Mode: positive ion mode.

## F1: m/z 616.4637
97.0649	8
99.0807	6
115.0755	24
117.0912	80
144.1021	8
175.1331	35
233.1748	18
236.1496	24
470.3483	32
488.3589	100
Best ion formula, uncertain: C30H66NO11+. Confidence 0.82. RT = 544 s.
Annotated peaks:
236.1496 C10H22NO5+
233.1748 C12H25O4+
175.1331 C9H19O3+
117.0912 C6H13O2+
115.0755 C6H11O2+
99.0807 C6H11O+
97.0649 C6H9O+

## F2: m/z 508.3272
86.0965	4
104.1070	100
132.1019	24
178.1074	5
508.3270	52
Likely CCC=CCC=CCC=CCC=CCC=CCC(=O)OCC(O)COC(OCC[N+](C)(C)C)C(=O)[O-] or a close isomer (C28H45NO7, [M+H]+). Confidence 0.71. RT = 545 s.
Candidates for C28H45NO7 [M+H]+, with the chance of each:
71% CCC=CCC=CCC=CCC=CCC=CCC(=O)OCC(O)COC(OCC[N+](C)(C)C)C(=O)[O-]
29% other
Annotated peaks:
508.3270 C28H46NO7+ precursor
178.1074 C7H16NO4+
132.1019 C6H14NO2+
104.1070 C5H14NO+
86.0965 C5H12N+

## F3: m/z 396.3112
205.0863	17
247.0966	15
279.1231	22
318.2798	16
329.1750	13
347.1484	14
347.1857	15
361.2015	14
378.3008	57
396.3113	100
Ion formula C23H42NO4+; adduct and structure open. RT = 546 s

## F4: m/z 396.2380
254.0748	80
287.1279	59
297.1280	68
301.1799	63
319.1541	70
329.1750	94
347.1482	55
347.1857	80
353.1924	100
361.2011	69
C21H34NO6+; most likely C21H30O6 as [M+NH4]+. No structure assigned. A better scan would help confirm this. Confidence 0.91. RT = 558 s.
Annotated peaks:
361.2011 C21H29O5+
347.1857 C20H27O5+
329.1750 C20H25O4+
319.1541 C18H23O5+
301.1799 C19H25O3+

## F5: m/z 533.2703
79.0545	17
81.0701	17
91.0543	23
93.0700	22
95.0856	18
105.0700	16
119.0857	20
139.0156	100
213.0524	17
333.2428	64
Fragments with one fitting formula: 119.0857 C9H11+, 105.0700 C8H9+, 95.0856 C7H11+, 93.0700 C7H9+, 91.0543 C7H7+, 81.0701 C6H9+, 79.0545 C6H7+. Commonly read as 91.0543 (benzyl or tropylium), though other structures fit. Candidate ion formulas, none certain: C26H46O7PS+ (100% of fragment height). RT = 560 s

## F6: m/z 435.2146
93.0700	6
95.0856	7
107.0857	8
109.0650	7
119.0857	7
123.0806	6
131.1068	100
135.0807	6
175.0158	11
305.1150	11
Fragments with one fitting formula: 135.0807 C9H11O+, 131.1068 C7H15O2+, 123.0806 C8H11O+, 119.0857 C9H11+, 109.0650 C7H9O+, 107.0857 C8H11+, 95.0856 C7H11+, 93.0700 C7H9+. Candidate ion formulas, none certain: C20H36O8P+ (100% of fragment height); C25H32NaO5+ (100% of fragment height). RT = 561 s

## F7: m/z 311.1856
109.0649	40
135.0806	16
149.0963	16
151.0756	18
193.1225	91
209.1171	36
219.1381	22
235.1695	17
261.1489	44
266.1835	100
C17H27O5+; most likely C17H26O5 as [M+H]+. No structure assigned. Confidence 0.88. RT = 565 s.
Annotated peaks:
261.1489 C16H21O3+
235.1695 C15H23O2+
219.1381 C14H19O2+
209.1171 C12H17O3+
193.1225 C12H17O2+
151.0756 C9H11O2+
149.0963 C10H13O+
135.0806 C9H11O+
109.0649 C7H9O+

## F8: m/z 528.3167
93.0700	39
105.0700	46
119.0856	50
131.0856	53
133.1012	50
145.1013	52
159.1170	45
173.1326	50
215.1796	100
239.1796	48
Best ion formula, uncertain: C27H46NO9+. Confidence 0.60. RT = 571 s.
Annotated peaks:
239.1796 C18H23+
215.1796 C16H23+
173.1326 C13H17+
159.1170 C12H15+
145.1013 C11H13+
133.1012 C10H13+
131.0856 C10H11+
119.0856 C9H11+
105.0700 C8H9+
93.0700 C7H9+

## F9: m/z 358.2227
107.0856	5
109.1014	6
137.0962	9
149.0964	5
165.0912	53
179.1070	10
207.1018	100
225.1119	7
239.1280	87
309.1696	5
C18H32NO6+; most likely C18H28O6 as [M+NH4]+. No structure assigned. Confidence 0.93. RT = 574 s.
Annotated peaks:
309.1696 C17H25O5+
239.1280 C13H19O4+
225.1119 C12H17O4+
179.1070 C11H15O2+
165.0912 C10H13O2+
149.0964 C10H13O+
137.0962 C9H13O+
109.1014 C8H13+
107.0856 C8H11+

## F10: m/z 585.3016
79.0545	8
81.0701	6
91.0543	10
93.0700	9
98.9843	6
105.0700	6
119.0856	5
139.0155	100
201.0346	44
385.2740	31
Fragments with one fitting formula: 119.0856 C9H11+, 105.0700 C8H9+, 93.0700 C7H9+, 91.0543 C7H7+, 81.0701 C6H9+, 79.0545 C6H7+. RT = 587 s

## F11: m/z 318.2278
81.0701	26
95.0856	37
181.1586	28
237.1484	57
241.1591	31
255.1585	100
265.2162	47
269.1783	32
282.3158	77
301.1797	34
Best ion formula, uncertain: C16H32NO5+. Confidence 0.67. RT = 598 s.
Annotated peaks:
255.1585 C14H23O4+
237.1484 C14H21O3+
181.1586 C12H21O+
95.0856 C7H11+
81.0701 C6H9+

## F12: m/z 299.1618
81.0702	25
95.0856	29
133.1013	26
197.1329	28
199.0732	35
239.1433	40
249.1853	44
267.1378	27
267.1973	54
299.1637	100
Ion formula C17H24NaO3+; adduct and structure open. This ion alone may not settle the call. Confidence 0.97. RT = 607 s.
Annotated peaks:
299.1637 C17H24NaO3+ precursor
239.1433 C17H19O+
199.0732 C11H12NaO2+
197.1329 C15H17+
133.1013 C10H13+
95.0856 C7H11+
81.0702 C6H9+

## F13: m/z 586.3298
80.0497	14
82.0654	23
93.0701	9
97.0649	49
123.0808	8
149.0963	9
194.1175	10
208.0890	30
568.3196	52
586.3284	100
Losses from the precursor: H2O to 568.3196. Candidate ion formulas, none certain: C33H49NO6P+ (100% of fragment height). Under C33H49NO6P+: peaks explained: 568.3196 C33H47NO5P+, 194.1175 C11H16NO2+, 149.0963 C10H13O+, 123.0808 C8H11O+, 97.0649 C6H9O+, 93.0701 C7H9+, 82.0654 C5H8N+, 80.0497 C5H6N+. RT = 614 s

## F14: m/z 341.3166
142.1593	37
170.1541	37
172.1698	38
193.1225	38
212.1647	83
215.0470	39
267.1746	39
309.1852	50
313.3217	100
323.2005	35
C20H41N2O2+; most likely C20H40N2O2 as [M+H]+. No structure assigned. A better scan would help confirm this. Confidence 0.92. RT = 628 s.
Annotated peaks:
313.3217 C19H41N2O+
212.1647 C12H22NO2+
172.1698 C10H22NO+
170.1541 C10H20NO+
142.1593 C9H20N+

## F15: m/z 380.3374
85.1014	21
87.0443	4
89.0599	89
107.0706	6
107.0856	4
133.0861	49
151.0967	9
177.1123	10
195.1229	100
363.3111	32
Likely 3,6,9,12-Tetraoxatetracosan-1-ol, CCCCCCCCCCCCOCCOCCOCCOCCO or a close isomer (C20H42O5, [M+NH4]+). Confidence 0.89. RT = 631 s.
Candidates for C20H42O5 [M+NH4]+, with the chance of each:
46% 3,6,9,12-Tetraoxatetracosan-1-ol, CCCCCCCCCCCCOCCOCCOCCOCCO
6% 2-[2-[2-[2-(3-methylundecoxy)ethoxy]ethoxy]ethoxy]ethanol, CCCCCCCCC(C)CCOCCOCCOCCOCCO
48% other
Annotated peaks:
363.3111 C20H43O5+
195.1229 C8H19O5+
151.0967 C6H15O4+
107.0706 C4H11O3+
87.0443 C4H7O2+
85.1014 C6H13+

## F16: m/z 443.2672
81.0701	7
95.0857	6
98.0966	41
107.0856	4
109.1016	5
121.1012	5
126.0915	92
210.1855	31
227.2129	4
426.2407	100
Losses from the precursor: NH3 to 426.2407. Fragments with one fitting formula: 126.0915 C7H12NO+, 121.1012 C9H13+, 98.0966 C6H12N+, 95.0857 C7H11+, 81.0701 C6H9+. Candidate ion formulas, none certain: C27H36N2NaO2+ (97% of fragment height). RT = 637 s

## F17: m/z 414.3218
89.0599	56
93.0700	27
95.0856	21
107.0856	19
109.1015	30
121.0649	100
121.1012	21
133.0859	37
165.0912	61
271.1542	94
Tentatively nonoxynol 4, CCCCCCCCCc1ccc(OCCOCCOCCOCCO)cc1 (C23H40O5, [M+NH4]+). Confidence 0.64. RT = 639 s.
Candidates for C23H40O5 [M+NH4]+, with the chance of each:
64% nonoxynol 4, CCCCCCCCCc1ccc(OCCOCCOCCOCCO)cc1
36% other
Annotated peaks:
271.1542 C14H23O5+
165.0912 C10H13O2+
121.1012 C9H13+
121.0649 C8H9O+
109.1015 C8H13+
107.0856 C8H11+
95.0856 C7H11+
93.0700 C7H9+

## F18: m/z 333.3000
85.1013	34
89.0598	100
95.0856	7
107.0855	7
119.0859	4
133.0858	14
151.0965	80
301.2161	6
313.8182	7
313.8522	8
[M+H]+ of C19H40O4; a weak lead is 2-[2-(2-tridecoxyethoxy)ethoxy]ethanol, CCCCCCCCCCCCCOCCOCCOCCO or something close to it. Likely class: Organooxygen compounds. Confidence 0.60. RT = 657 s.
Candidates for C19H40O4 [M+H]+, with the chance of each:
60% 2-[2-(2-tridecoxyethoxy)ethoxy]ethanol, CCCCCCCCCCCCCOCCOCCOCCO
4% 2-[2-[2-(11-methyldodecoxy)ethoxy]ethoxy]ethanol, CC(C)CCCCCCCCCCOCCOCCOCCO
36% other
Annotated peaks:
151.0965 C6H15O4+
119.0859 C9H11+
107.0855 C8H11+
95.0856 C7H11+
85.1013 C6H13+

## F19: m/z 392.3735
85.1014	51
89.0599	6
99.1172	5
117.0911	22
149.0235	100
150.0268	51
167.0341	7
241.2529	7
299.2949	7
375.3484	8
C22H50NO4+; most likely C22H46O4 as [M+NH4]+. No structure assigned. RT = 704 s

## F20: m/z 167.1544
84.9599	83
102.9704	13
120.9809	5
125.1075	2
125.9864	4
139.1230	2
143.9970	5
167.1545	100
Best ion formula, uncertain: C10H19N2+. This spectrum alone may not be enough to confirm it. RT = 793 s

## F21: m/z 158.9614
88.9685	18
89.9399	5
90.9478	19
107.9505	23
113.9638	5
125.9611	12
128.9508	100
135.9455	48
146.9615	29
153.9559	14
Likely inorganic or metal-containing ion. Confidence 0.80. RT = 799 s

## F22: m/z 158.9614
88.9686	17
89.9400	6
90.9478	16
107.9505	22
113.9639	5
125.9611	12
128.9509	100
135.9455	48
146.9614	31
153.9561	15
Likely inorganic or metal-containing ion. Confidence 0.80. RT = 804 s

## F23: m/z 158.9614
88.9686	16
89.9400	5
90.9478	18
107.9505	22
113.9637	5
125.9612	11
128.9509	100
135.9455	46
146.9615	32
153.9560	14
Likely inorganic or metal-containing ion. Confidence 0.80. RT = 809 s

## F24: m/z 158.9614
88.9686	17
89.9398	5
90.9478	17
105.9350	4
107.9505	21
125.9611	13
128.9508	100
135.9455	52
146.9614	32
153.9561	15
Likely inorganic or metal-containing ion. Confidence 0.80. RT = 814 s

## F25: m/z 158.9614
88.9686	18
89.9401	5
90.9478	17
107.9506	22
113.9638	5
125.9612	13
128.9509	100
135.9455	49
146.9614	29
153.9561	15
Likely inorganic or metal-containing ion. Confidence 0.80. RT = 820 s

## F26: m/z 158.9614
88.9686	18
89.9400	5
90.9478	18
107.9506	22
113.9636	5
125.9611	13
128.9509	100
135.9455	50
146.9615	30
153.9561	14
Likely inorganic or metal-containing ion. Confidence 0.80. RT = 831 s

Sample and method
Source given for the study: Ocean Environmental Samples
Acquired on: Q Exactive
Run details: method: Q Exactive LC-MS
Project: 220420 PlumesBlooms EnvMetabOrbi
Keywords: Ocean
